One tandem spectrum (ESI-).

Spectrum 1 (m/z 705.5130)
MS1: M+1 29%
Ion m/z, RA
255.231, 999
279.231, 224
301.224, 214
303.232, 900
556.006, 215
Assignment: Unassigned. Observed at 10.8 min. CE 25.

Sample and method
Organism or sample type: Mus musculus
MS platform: Thermo Q Exactive Plus Orbitrap
Preparation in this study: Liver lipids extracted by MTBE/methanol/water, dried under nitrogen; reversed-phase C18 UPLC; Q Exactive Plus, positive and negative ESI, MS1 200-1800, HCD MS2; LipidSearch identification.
Genotype: wild type
Method: negative mode, reversed phase C18
Material: liver
Treatment: 24 h fasting, no NAC
Run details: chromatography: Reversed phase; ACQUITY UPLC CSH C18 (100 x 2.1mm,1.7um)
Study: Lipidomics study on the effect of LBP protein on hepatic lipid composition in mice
